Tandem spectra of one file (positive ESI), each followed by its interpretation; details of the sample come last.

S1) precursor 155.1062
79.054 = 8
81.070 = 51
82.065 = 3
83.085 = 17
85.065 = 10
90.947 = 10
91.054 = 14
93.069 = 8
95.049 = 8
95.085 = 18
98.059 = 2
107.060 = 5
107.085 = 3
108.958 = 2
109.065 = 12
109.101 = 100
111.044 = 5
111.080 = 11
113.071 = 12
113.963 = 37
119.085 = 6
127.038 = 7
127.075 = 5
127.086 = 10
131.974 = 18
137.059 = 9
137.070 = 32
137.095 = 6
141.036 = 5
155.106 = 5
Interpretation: Likely formula C9H14O2 ([M+H]+, ion C9H15O2+). Estimated probability 0.88. Elutes at 3.8 min.
Peaks:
79.054 C6H7+ (loss of C3H8O2)
81.070 C6H9+ (loss of C3H6O2)
83.085 C6H11+ (loss of C3H4O2)
85.065 C5H9O+ (loss of C4H6O)
91.054 C7H7+ (loss of C2H8O2)
93.069 C7H9+ (loss of C2H6O2)
95.049 C6H7O+ (loss of C3H8O)
95.085 C7H11+ (loss of C2H4O2)
109.065 C7H9O+ (loss of C2H6O)
109.101 C8H13+ (loss of CH2O2)
111.044 C6H7O2+ (loss of C3H8)
111.080 C7H11O+ (loss of C2H4O)
119.085 C9H11+ (loss of 2 H2O)
127.075 C7H11O2+ (loss of C2H4)
137.095 C9H13O+ (loss of H2O)
155.106 C9H15O2+ precursor
Structure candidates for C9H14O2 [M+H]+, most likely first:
0.05 3-ethyl-2-ethylidenepentanedial, CC=C(C=O)C(CC)CC=O
0.03 5,5-dimethyl-3-methylideneoxepan-2-one, C=C1CC(C)(C)CCOC1=O
0.03 3-methylidene-4-propan-2-yloxan-2-one, C=C1C(=O)OCCC1C(C)C
0.89 none of these

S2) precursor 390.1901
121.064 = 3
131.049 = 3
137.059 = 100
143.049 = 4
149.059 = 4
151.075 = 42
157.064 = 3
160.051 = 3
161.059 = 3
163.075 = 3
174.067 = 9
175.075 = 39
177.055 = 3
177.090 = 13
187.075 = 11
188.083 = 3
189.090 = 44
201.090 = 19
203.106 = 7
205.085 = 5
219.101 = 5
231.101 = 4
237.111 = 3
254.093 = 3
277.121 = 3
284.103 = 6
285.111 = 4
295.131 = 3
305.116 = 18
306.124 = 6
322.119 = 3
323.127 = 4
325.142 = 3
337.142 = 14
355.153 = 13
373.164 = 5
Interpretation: [M+NH4]+ of C21H24O6; best candidate, uncertain: arctigenin, COc1cc(CC2C(=O)OCC2Cc2ccc(OC)c(OC)c2)ccc1O. Class: Furanoid lignans. Estimated probability 0.55. Elutes at 3.6 min.
Peaks:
137.059 C8H9O2+
151.075 C9H11O2+
175.075 C11H11O2+
177.090 C11H13O2+
187.075 C12H11O2+
189.090 C12H13O2+
201.090 C13H13O2+
203.106 C13H15O2+
205.085 C12H13O3+
219.101 C13H15O3+
231.101 C14H15O3+
285.111 C17H17O4+
305.116 C20H17O3+ (loss of CH11NO3)
337.142 C21H21O4+ (loss of 2 H2O + NH3)
355.153 C21H23O5+ (loss of H2O + NH3)
373.164 C21H25O6+ (loss of NH3)
Structure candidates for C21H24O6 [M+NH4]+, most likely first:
0.55 arctigenin, COc1cc(CC2C(=O)OCC2Cc2ccc(OC)c(OC)c2)ccc1O
0.45 none of these

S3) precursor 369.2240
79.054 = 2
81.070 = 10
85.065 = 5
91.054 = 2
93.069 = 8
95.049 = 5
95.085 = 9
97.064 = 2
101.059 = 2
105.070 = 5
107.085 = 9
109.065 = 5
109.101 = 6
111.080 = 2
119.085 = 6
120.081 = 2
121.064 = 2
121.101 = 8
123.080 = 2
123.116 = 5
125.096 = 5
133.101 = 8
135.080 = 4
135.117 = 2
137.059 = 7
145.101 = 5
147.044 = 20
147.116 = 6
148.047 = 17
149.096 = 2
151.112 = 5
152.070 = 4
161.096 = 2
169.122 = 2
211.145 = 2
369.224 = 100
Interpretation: Low-mass fragments fit 169.122 C10H17O2+, 151.112 C10H15O+, 149.096 C10H13O+, 147.116 C11H15+, 145.101 C11H13+, 135.117 C10H15+, 135.080 C9H11O+, 133.101 C10H13+, 125.096 C8H13O+, 123.116 C9H15+, 123.080 C8H11O+, 121.101 C9H13+, 121.064 C8H9O+, 120.081 C8H10N+, 119.085 C9H11+, 111.080 C7H11O+, 109.101 C8H13+, 109.065 C7H9O+, 107.085 C8H11+, 105.070 C8H9+, 101.059 C5H9O2+, 97.064 C6H9O+, 95.085 C7H11+, 95.049 C6H7O+, 93.069 C7H9+, 91.054 C7H7+, 85.065 C5H9O+, 81.070 C6H9+, 79.054 C6H7+. No formula scored well. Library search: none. Elutes at 3.4 min.

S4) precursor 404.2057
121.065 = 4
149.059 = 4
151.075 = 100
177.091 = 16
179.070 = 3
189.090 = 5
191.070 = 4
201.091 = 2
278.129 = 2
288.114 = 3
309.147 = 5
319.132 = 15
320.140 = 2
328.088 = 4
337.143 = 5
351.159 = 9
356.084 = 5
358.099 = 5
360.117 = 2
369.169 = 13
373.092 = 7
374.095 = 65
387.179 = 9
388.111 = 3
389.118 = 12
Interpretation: [M+NH4]+ of C22H26O6; best candidate, uncertain: Arctigenin methyl ether, COc1ccc(CC2COC(=O)C2Cc2ccc(OC)c(OC)c2)cc1OC. Class: Furanoid lignans. Estimated probability 0.62. Elutes at 4.0 min.
Peaks:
151.075 C9H11O2+
177.091 C11H13O2+
189.090 C12H13O2+
309.147 C20H21O3+ (loss of C2H9NO3)
319.132 C21H19O3+ (loss of CH11NO3)
337.143 C21H21O4+ (loss of CH9NO2)
351.159 C22H23O4+ (loss of 2 H2O + NH3)
369.169 C22H25O5+ (loss of H2O + NH3)
387.179 C22H27O6+ (loss of NH3)
Structure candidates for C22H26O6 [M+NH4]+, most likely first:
0.62 Arctigenin methyl ether, COc1ccc(CC2COC(=O)C2Cc2ccc(OC)c(OC)c2)cc1OC
0.05 CCOc1cc(CC2C(=O)OCC2Cc2ccc(OC)c(OC)c2)ccc1O
0.33 none of these

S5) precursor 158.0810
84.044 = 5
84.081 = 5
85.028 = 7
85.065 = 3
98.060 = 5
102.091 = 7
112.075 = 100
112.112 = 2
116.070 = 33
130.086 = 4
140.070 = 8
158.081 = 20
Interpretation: [M+H]+ of C7H11NO3, probably N-acetylproline, CC(=O)N1CCCC1C(=O)O. Class: Carboxylic acids and derivatives. Estimated probability 0.90. Elutes at 4.1 min.
Peaks:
84.044 C4H6NO+ (loss of C3H6O2)
84.081 C5H10N+ (loss of C2H2O3)
85.028 C4H5O2+ (loss of C3H7NO)
98.060 C5H8NO+ (loss of C2H4O2)
102.091 C5H12NO+ (loss of C2O2)
112.075 C6H10NO+ (loss of CH2O2)
116.070 C5H10NO2+ (loss of C2H2O)
130.086 C6H12NO2+ (loss of CO)
140.070 C7H10NO2+ (loss of H2O)
158.081 C7H12NO3+ precursor
Structure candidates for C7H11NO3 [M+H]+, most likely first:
0.90 N-acetylproline, CC(=O)N1CCCC1C(=O)O
0.10 none of these

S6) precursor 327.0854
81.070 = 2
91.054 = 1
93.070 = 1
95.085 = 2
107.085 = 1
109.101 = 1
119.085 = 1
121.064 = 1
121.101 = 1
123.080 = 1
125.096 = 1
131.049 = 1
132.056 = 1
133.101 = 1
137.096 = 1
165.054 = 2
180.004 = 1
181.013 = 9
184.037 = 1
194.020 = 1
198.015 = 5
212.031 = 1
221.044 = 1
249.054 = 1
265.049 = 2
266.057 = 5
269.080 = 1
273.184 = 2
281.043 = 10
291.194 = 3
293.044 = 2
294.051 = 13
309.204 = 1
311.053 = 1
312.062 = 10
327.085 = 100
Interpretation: [M+H]+ of C18H14O6; best candidate, uncertain: Tlatlancuayin, COc1ccccc1-c1coc2cc3c(c(OC)c2c1=O)OCO3. Estimated probability 0.67. Elutes at 4.0 min.
Peaks:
81.070 C6H9+
91.054 C7H7+
93.070 C7H9+
121.064 C8H9O+
131.049 C9H7O+
165.054 C9H9O3+
181.013 C8H5O5+
184.037 C8H8O5+•
198.015 C8H6O6+•
221.044 C11H9O5+
249.054 C16H9O3+ (loss of C2H6O3)
265.049 C16H9O4+ (loss of C2H6O2)
266.057 C16H10O4+•
269.080 C16H13O4+ (loss of C2H2O2)
281.043 C16H9O5+ (loss of C2H6O)
293.044 C17H9O5+ (loss of CH6O)
294.051 C17H10O5+•
312.062 C17H12O6+•
327.085 C18H15O6+ precursor
Structure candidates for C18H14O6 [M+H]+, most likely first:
0.67 Tlatlancuayin, COc1ccccc1-c1coc2cc3c(c(OC)c2c1=O)OCO3
0.33 none of these

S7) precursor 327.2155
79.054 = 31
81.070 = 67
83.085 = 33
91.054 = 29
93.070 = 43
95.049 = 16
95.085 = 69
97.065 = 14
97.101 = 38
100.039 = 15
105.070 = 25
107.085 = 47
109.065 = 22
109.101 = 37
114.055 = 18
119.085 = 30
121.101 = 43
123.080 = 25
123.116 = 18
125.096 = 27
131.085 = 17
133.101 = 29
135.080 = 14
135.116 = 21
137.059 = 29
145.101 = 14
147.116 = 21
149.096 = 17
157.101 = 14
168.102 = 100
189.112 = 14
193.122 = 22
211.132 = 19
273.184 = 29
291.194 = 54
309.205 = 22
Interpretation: Likely formula C18H30O5 ([M+H]+, ion C18H31O5+). Estimated probability 0.76. Elutes at 3.4 min.
Peaks:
79.054 C6H7+
81.070 C6H9+
83.085 C6H11+
91.054 C7H7+
93.070 C7H9+
95.049 C6H7O+
95.085 C7H11+
97.065 C6H9O+
97.101 C7H13+
105.070 C8H9+
107.085 C8H11+
109.065 C7H9O+
109.101 C8H13+
119.085 C9H11+
121.101 C9H13+
123.080 C8H11O+
123.116 C9H15+
125.096 C8H13O+
131.085 C10H11+
133.101 C10H13+
135.080 C9H11O+
135.116 C10H15+
137.059 C8H9O2+
145.101 C11H13+
147.116 C11H15+
149.096 C10H13O+
157.101 C12H13+
189.112 C9H17O4+
193.122 C12H17O2+
211.132 C12H19O3+
273.184 C18H25O2+ (loss of 3 H2O)
309.205 C18H29O4+ (loss of H2O)

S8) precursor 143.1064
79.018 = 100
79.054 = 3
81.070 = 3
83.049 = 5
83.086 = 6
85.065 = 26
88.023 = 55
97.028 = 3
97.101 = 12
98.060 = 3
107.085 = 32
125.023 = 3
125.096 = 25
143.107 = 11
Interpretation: Likely formula C8H14O2 ([M+H]+, ion C8H15O2+). Much of the strong signal is not assigned to this ion. Elutes at 3.3 min.

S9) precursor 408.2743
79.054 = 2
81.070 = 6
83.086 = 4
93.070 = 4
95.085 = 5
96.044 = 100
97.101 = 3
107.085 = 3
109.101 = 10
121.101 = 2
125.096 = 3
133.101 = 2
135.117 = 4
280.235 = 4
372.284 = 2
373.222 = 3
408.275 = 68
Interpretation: Ion formula probably C23H38NO5+. Estimated probability 0.59. Elutes at 3.3 min.
Peaks:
81.070 C6H9+
83.086 C6H11+
93.070 C7H9+
95.085 C7H11+
96.044 C5H6NO+
109.101 C8H13+
408.275 C23H38NO5+ precursor

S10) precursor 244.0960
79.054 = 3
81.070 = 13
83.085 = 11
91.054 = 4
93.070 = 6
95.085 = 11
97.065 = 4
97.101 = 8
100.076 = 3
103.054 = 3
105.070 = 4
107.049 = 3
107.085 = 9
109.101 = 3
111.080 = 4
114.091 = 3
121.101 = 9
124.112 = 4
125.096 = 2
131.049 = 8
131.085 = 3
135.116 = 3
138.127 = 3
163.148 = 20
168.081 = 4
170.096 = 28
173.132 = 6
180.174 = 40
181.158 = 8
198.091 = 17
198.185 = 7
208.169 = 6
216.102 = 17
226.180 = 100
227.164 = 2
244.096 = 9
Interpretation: Ion formula probably C14H14NO3+. Much of the strong signal is not assigned to this ion. Elutes at 3.4 min.

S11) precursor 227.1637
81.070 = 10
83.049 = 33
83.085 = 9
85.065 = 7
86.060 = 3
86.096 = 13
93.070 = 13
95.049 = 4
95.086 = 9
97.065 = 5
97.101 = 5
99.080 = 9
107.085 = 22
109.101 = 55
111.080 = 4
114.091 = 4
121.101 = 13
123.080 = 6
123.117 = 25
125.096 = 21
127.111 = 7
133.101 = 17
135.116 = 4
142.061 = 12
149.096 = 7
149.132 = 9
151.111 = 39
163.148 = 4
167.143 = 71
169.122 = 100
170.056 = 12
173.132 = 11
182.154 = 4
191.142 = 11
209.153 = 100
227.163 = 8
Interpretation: Losses from the precursor: H2O to 209.153, 2 H2O to 191.142, 3 H2O to 173.132, C2H4O2 to 167.143. Low-mass fragments fit 169.122 C10H17O2+, 167.143 C11H19O+, 151.111 C10H15O+, 149.132 C11H17+, 127.111 C8H15O+, 125.096 C8H13O+, 123.117 C9H15+, 123.080 C8H11O+, 121.101 C9H13+, 109.101 C8H13+, 107.085 C8H11+, 99.080 C6H11O+, 97.101 C7H13+, 97.065 C6H9O+, 95.086 C7H11+, 93.070 C7H9+, 85.065 C5H9O+, 83.085 C6H11+, 83.049 C5H7O+, 81.070 C6H9+. No formula scored well. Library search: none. Elutes at 3.9 min.

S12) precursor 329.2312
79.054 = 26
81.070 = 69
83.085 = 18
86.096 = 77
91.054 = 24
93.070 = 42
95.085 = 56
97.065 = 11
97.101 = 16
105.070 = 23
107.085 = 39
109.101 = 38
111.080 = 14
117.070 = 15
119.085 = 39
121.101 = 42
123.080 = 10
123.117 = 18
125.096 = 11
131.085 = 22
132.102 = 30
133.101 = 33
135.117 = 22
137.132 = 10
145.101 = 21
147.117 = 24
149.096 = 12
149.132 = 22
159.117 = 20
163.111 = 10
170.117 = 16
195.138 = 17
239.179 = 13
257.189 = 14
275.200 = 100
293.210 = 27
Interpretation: Losses from the precursor: 2 H2O to 293.210, 3 H2O to 275.200. Low-mass fragments fit 159.117 C12H15+, 149.132 C11H17+, 147.117 C11H15+, 145.101 C11H13+, 137.132 C10H17+, 135.117 C10H15+, 133.101 C10H13+, 131.085 C10H11+, 125.096 C8H13O+, 123.117 C9H15+, 123.080 C8H11O+, 121.101 C9H13+, 119.085 C9H11+, 117.070 C9H9+, 111.080 C7H11O+, 109.101 C8H13+, 107.085 C8H11+, 105.070 C8H9+, 97.101 C7H13+, 97.065 C6H9O+, 95.085 C7H11+, 93.070 C7H9+, 91.054 C7H7+, 86.096 C5H12N+, 83.085 C6H11+, 81.070 C6H9+, 79.054 C6H7+. No formula scored well. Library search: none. Elutes at 3.6 min.

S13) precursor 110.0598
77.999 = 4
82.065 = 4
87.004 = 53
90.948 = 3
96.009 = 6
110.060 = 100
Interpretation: Ion formula probably C6H8NO+. Elutes at 3.9 min.

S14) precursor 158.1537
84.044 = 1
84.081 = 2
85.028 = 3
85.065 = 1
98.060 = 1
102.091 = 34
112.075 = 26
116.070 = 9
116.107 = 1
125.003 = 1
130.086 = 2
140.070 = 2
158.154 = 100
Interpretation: Ion formula C9H20NO+; adduct and structure open. This scan alone may not settle the call. Elutes at 3.7 min.

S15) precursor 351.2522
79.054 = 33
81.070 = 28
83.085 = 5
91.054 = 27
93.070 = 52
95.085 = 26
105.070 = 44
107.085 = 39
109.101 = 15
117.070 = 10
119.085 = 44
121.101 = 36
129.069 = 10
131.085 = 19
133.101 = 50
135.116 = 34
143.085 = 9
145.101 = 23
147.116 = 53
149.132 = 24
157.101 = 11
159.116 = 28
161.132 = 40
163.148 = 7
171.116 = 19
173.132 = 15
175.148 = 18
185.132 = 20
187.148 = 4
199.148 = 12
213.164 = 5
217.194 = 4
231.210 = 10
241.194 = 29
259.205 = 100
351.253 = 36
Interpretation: Likely formula C21H34O4 ([M+H]+, ion C21H35O4+). Estimated probability 0.93. Elutes at 4.0 min.
Peaks:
79.054 C6H7+
81.070 C6H9+
83.085 C6H11+
91.054 C7H7+
93.070 C7H9+
95.085 C7H11+
105.070 C8H9+
107.085 C8H11+
109.101 C8H13+
117.070 C9H9+
119.085 C9H11+
121.101 C9H13+
129.069 C10H9+
131.085 C10H11+
133.101 C10H13+
135.116 C10H15+
143.085 C11H11+
145.101 C11H13+
147.116 C11H15+
149.132 C11H17+
157.101 C12H13+
159.116 C12H15+
161.132 C12H17+
163.148 C12H19+
171.116 C13H15+
173.132 C13H17+
175.148 C13H19+
185.132 C14H17+
231.210 C17H27+
241.194 C18H25+
259.205 C18H27O+ (loss of C3H8O3)
351.253 C21H35O4+ precursor

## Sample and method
MS platform: Q Exactive
Study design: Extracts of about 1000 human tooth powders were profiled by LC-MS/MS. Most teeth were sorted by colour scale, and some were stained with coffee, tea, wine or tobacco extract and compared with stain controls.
Preparation in this study: Tooth powder extracted with methanol-water (1:1); internal standards sulfamethizole and sulfachloropyridazine; reverse phase C18 LC, ESI positive, Q Exactive.
Material: tea stain extract
Run type: standard
Method: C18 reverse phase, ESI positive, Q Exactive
Extract: methanol-water (1:1)
Study: phase2 1000 teeth
